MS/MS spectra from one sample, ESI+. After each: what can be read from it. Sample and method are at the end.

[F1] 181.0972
[84.0434, 2] [C4H6NO+] [98.0584, 2] [C5H8NO+]
[110.0726, 2] [120.9414, 2]
[122.0838, 2] [125.0702, 18] [C6H9N2O+]
[126.0712, 3] [130.0798, 3]
[133.0757, 3] [C8H9N2+] [138.0920, 2] [C8H12NO+]
[150.0474, 2] [153.1010, 4] [C8H13N2O+]
[172.1121, 2] [181.0976, 100] [C9H13N2O2+ (precursor)]
Interpretation: Best ion formula, uncertain: C9H13N2O2+. Elutes at 119 s.

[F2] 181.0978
[86.0946, 2] [98.0704, 2]
[118.9431, 2] [125.0703, 33] [C6H9N2O+]
[125.1117, 2] [127.1278, 2]
[141.9604, 4] [153.0654, 6] [C7H9N2O2+]
[153.1011, 10] [C8H13N2O+] [153.1394, 5]
[159.9702, 2] [160.0194, 2]
[177.9802, 3] [181.0972, 100] [C9H13N2O2+ (precursor)]
Interpretation: Best ion formula, uncertain: C9H13N2O2+. Elutes at 120 s.

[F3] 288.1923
[86.0964, 100] [C5H12N+] [87.0991, 4]
[118.0862, 8] [C5H12NO2+] [120.0804, 1]
[129.1021, 7] [C6H13N2O+] [143.1183, 7] [C7H15N2O+]
[157.0978, 2] [171.1129, 22] [C8H15N2O2+]
[172.1161, 2] [175.1086, 27] [C7H15N2O3+]
[176.1108, 2] [288.1923, 7] [C13H26N3O4+ (precursor)]
Interpretation: Tentatively Ile-Gly-Val, CCC(C)C(N)C(=O)NCC(=O)NC(C(=O)O)C(C)C or a related isomer (C13H25N3O4, [M+H]+). Elutes at 122 s.
Chance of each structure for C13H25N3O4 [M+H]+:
- Ile-Gly-Val, CCC(C)C(N)C(=O)NCC(=O)NC(C(=O)O)C(C)C: 56%
- Leu-Gly-Val, CC(C)CC(N)C(=O)NCC(=O)NC(C(=O)O)C(C)C: 6%
- something else: 38%

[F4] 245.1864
[84.0436, 3] [86.0961, 100] [C5H12N+]
[87.1008, 13] [120.0815, 9] [C8H10N+]
[125.0706, 3] [126.0541, 2]
[130.0489, 4] [C5H8NO3+] [132.1062, 3]
[185.1254, 3] [198.1308, 5]
[217.1365, 4] [226.1261, 4]
[243.1422, 3] [245.1854, 15] [C12H25N2O3+ (precursor)]
Interpretation: Likely H-Ile-Leu-OH, CCC(C)C(N)C(=O)NC(CC(C)C)C(=O)O or a close isomer (C12H24N2O3, [M+H]+). Likely class: Carboxylic acids and derivatives. Elutes at 122 s.
Chance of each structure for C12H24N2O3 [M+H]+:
- Leucylleucine, CC(C)CC(N)C(=O)NC(CC(C)C)C(=O)O: 30%
- H-Leu-Ile-OH, CCC(C)C(NC(=O)C(N)CC(C)C)C(=O)O: 8%
- H-Ile-Leu-OH, CCC(C)C(N)C(=O)NC(CC(C)C)C(=O)O: 6%
- Isoleucylisoleucine, CCC(C)C(N)C(=O)NC(C(=O)O)C(C)CC: 4%
- something else: 52%

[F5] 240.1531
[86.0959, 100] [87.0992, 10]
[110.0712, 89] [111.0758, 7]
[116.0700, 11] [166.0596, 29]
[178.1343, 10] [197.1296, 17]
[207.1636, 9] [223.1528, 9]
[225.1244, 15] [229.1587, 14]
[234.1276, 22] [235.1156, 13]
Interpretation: Small ions: 86.0959 C5H12N+. Ranked ion formulas (unconfirmed): C12H22N3S+, score 0.24. Elutes at 122 s.

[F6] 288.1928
[86.0964, 100] [C5H12N+] [87.0993, 4]
[118.0865, 9] [C5H12NO2+] [129.1021, 8] [C6H13N2O+]
[143.1178, 5] [C7H15N2O+] [157.0971, 2]
[171.1134, 22] [C8H15N2O2+] [172.1161, 2]
[175.1084, 26] [C7H15N2O3+] [176.1116, 2]
[288.1921, 7] [C13H26N3O4+ (precursor)]
Interpretation: Tentatively Ile-Gly-Val, CCC(C)C(N)C(=O)NCC(=O)NC(C(=O)O)C(C)C or a related isomer (C13H25N3O4, [M+H]+). Likely class: Polypeptides. Elutes at 123 s.
Chance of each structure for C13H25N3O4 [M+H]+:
- Ile-Gly-Val, CCC(C)C(N)C(=O)NCC(=O)NC(C(=O)O)C(C)C: 56%
- Leu-Gly-Val, CC(C)CC(N)C(=O)NCC(=O)NC(C(=O)O)C(C)C: 6%
- something else: 38%

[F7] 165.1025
[80.0461, 1] [82.0621, 1]
[84.9597, 2] [96.0631, 1]
[121.0787, 9] [122.0833, 23]
[123.0915, 18] [C7H11N2+] [124.0941, 1]
[136.0759, 1] [C8H10NO+] [137.0428, 1]
[139.1301, 2] [147.0926, 5] [C9H11N2+]
[150.0768, 1] [165.1024, 100] [C9H13N2O+ (precursor)]
Interpretation: Ion C9H13N2O+, likely [M+H]+ of C9H12N2O; structure open. Likely class: Diazines. This scan alone may not settle the call. Elutes at 123 s.

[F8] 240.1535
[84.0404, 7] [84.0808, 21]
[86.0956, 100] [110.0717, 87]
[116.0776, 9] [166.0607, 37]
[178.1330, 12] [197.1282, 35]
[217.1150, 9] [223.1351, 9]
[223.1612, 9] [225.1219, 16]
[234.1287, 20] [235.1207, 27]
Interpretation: Small ions: 86.0956 C5H12N+, 84.0808 C5H10N+. Elutes at 123 s.

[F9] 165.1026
[80.0529, 1] [84.9580, 5]
[95.0618, 1] [105.0430, 1] [C6H5N2+]
[110.0625, 1] [114.0539, 2]
[120.0804, 4] [C8H10N+] [121.0751, 3] [C7H9N2+]
[122.0836, 28] [123.0913, 27] [C7H11N2+]
[124.0914, 7] [147.0871, 5]
[150.0755, 2] [165.1019, 100] [C9H13N2O+ (precursor)]
Interpretation: Ion C9H13N2O+, likely [M+H]+ of C9H12N2O; structure open. Likely class: Diazines. This scan alone may not settle the call. Elutes at 124 s.

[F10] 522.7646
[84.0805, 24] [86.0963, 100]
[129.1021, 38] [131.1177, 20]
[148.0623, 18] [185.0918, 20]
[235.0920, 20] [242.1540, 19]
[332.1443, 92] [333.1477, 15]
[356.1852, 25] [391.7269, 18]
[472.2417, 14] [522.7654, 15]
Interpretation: Small ions: 86.0963 C5H12N+, 84.0805 C5H10N+. Elutes at 124 s.

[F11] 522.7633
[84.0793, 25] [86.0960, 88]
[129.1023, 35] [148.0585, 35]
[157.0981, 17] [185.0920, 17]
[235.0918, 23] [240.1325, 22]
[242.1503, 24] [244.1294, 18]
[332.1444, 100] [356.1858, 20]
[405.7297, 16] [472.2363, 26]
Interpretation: Small ions: 86.0960 C5H12N+, 84.0793 C5H10N+. Elutes at 124 s.

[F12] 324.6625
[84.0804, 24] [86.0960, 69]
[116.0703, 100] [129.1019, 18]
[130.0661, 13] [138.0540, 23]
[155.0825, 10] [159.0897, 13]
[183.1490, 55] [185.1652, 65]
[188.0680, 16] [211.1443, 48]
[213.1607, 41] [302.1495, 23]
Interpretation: Small ions: 116.0703 C5H10NO2+, 86.0960 C5H12N+, 84.0804 C5H10N+. Elutes at 124 s.

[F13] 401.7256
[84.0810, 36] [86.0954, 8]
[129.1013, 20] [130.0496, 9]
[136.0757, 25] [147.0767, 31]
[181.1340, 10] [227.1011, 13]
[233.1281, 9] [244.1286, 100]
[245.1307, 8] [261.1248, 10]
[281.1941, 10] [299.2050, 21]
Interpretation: Small ions: 86.0954 C5H12N+, 84.0810 C5H10N+. Elutes at 125 s.

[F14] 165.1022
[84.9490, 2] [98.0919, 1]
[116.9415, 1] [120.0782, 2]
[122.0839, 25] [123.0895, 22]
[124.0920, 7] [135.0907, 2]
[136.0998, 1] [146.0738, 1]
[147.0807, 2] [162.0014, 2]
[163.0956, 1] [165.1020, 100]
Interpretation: Composition C9H13N2O+; not identified further. This scan alone may not settle the call. Elutes at 125 s.

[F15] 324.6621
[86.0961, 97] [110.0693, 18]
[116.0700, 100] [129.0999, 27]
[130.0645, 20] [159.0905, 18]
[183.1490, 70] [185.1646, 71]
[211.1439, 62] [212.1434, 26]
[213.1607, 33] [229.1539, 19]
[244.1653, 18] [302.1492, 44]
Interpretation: Small ions: 116.0700 C5H10NO2+, 86.0961 C5H12N+. Elutes at 126 s.

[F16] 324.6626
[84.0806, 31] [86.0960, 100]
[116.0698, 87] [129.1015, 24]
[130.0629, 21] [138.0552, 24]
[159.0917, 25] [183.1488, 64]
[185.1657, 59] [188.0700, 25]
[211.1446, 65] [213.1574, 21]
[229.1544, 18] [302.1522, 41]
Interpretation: Small ions: 116.0698 C5H10NO2+, 86.0960 C5H12N+, 84.0806 C5H10N+. Elutes at 127 s.

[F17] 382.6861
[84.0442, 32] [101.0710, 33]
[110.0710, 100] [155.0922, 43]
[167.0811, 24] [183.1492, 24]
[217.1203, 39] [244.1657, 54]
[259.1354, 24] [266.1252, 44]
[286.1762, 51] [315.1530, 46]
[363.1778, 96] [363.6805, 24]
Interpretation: Small ions: 101.0710 C4H9N2O+. Elutes at 128 s.

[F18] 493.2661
[124.0754, 10] [C7H10NO+] [154.1220, 9] [C9H16NO+]
[194.1177, 100] [C11H16NO2+] [195.1204, 14]
[223.1448, 57] [C12H19N2O2+] [224.1471, 8]
[229.1574, 8] [C16H21O+] [251.1401, 9]
[269.1505, 16] [279.1345, 63] [C14H19N2O4+]
[348.1906, 19] [C18H26N3O4+] [376.1878, 22] [C19H26N3O5+]
[447.2624, 10] [C23H35N4O5+] [493.2658, 14] [C24H37N4O7+ (precursor)]
Interpretation: Ion C24H37N4O7+, likely [M+H]+ of C24H36N4O7; structure open. Elutes at 183 s.

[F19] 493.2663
[124.0759, 7] [C7H10NO+] [154.1241, 7]
[194.1181, 100] [C11H16NO2+] [195.1219, 13]
[223.1445, 52] [C12H19N2O2+] [224.1466, 9]
[229.1538, 7] [C11H21N2O3+] [269.1505, 17]
[279.1348, 57] [C14H19N2O4+] [280.1373, 9]
[348.1931, 18] [376.1864, 26] [C19H26N3O5+]
[447.2599, 10] [C23H35N4O5+] [493.2668, 16] [C24H37N4O7+ (precursor)]
Interpretation: Ion C24H37N4O7+, likely [M+H]+ of C24H36N4O7; structure open. Elutes at 184 s.

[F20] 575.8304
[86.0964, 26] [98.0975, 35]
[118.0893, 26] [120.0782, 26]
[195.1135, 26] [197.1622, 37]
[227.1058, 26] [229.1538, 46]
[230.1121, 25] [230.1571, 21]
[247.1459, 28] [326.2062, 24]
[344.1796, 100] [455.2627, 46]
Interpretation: Small ions: 98.0975 C6H12N+, 86.0964 C5H12N+. Elutes at 184 s.

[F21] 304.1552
[86.0970, 11] [C5H12N+] [146.0995, 8]
[171.0702, 24] [186.0893, 16] [C12H12NO+]
[188.1385, 18] [189.0724, 10]
[189.1452, 10] [192.1008, 9] [C11H14NO2+]
[230.0822, 100] [C13H12NO3+] [231.0880, 17]
[234.1548, 14] [286.1438, 51] [C17H20NO3+]
[287.1445, 8] [304.1531, 34] [C17H22NO4+ (precursor)]
Interpretation: Ion C17H22NO4+, likely [M+H]+ of C17H21NO4; structure open. Elutes at 185 s.

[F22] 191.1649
[77.0619, 23] [79.0290, 7]
[115.0857, 4] [115.1113, 100] [C7H15O+]
[116.0980, 4] [116.1130, 10]
[130.0648, 5] [144.0801, 4]
[148.0846, 6] [175.1481, 5]
Interpretation: Ion C10H23O3+, likely [M+H]+ of C10H22O3; structure open. This scan alone may not settle the call. Elutes at 186 s.
Chance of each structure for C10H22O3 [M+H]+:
- 1-(1-butoxypropan-2-yloxy)propan-2-ol, CCCCOCC(C)OCC(C)O: 12%
- something else: 88%

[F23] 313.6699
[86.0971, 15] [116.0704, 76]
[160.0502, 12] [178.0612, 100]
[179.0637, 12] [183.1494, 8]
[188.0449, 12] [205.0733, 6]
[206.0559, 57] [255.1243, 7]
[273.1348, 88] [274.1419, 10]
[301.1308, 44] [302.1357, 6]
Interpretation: Small ions: 86.0971 C5H12N+. Elutes at 188 s.

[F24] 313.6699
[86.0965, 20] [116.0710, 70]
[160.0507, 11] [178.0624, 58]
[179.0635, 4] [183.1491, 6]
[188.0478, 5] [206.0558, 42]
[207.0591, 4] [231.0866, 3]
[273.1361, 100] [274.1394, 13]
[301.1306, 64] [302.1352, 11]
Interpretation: Small ions: 86.0965 C5H12N+. Elutes at 188 s.

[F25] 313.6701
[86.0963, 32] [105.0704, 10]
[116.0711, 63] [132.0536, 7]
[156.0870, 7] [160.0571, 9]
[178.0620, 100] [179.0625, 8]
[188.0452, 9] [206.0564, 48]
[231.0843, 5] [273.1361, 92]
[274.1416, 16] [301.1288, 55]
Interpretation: Small ions: 105.0704 C8H9+, 86.0963 C5H12N+. Elutes at 190 s.

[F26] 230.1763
[77.0164, 6] [86.0967, 69] [C5H12N+]
[87.1007, 15] [99.0779, 19]
[126.0744, 13] [130.0643, 6]
[132.1025, 100] [C6H14NO2+] [159.0935, 6]
[181.0981, 21] [183.1088, 8]
[184.1329, 6] [C10H18NO2+] [186.0999, 6]
[190.9652, 7] [193.1777, 9]
Interpretation: Ion C12H24NO3+, likely [M+H]+ of C12H23NO3; structure open. Likely class: Carboxylic acids and derivatives. This scan alone may not settle the call. Elutes at 193 s.

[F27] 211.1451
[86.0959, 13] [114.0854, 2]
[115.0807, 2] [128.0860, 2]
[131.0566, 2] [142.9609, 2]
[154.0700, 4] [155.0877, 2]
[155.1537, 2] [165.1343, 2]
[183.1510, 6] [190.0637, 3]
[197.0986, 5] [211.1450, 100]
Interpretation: Best ion formula, uncertain: C11H19N2O2+. Elutes at 195 s.

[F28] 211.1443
[86.0962, 17] [C5H12N+] [98.0592, 15] [C5H8NO+]
[114.0865, 3] [130.0354, 2]
[138.1202, 2] [138.1357, 2]
[143.9978, 2] [154.0629, 4]
[168.0536, 4] [168.0890, 2]
[183.1507, 2] [C10H19N2O+] [187.0771, 3]
[192.1812, 4] [211.1450, 100] [C11H19N2O2+ (precursor)]
Interpretation: Ion C11H19N2O2+, likely [M+H]+ of C11H18N2O2; structure open. Likely class: Carboxylic acids and derivatives. Elutes at 197 s.

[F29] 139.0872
[79.0538, 8] [C6H7+] [82.0521, 7]
[93.0663, 7] [96.0629, 9]
[108.0679, 10] [111.0939, 10]
[116.0002, 5] [120.0823, 7]
[121.0752, 38] [C7H9N2+] [135.9698, 8]
[139.0866, 100] [C7H11N2O+ (precursor)]
Interpretation: Ion C7H11N2O+, likely [M+H]+ of C7H10N2O; structure open. Elutes at 199 s.
Chance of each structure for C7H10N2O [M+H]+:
- 1,2,3a,4,5,6-hexahydroindazol-3-one, O=C1NNC2=CCCCC12: 13%
- 2-(2-amino-4-pyridinyl)ethanol, Nc1cc(CCO)ccn1: 7%
- 6-methyl-6,7-dihydro-5H-pyrrolo[1,2-a]imidazol-7-ol, CC1Cn2ccnc2C1O: 4%
- something else: 76%

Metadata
Source given for the study: Escherichia coli
Instrument: maXis 4G
Study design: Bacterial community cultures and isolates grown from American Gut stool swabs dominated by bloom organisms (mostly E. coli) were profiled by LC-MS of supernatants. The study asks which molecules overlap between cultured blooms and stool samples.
This injection: extract: solid-phase extraction, methanol eluate; material: culture supernatant; medium: tryptic soy broth
Project: AMG Bloom Attack
Repository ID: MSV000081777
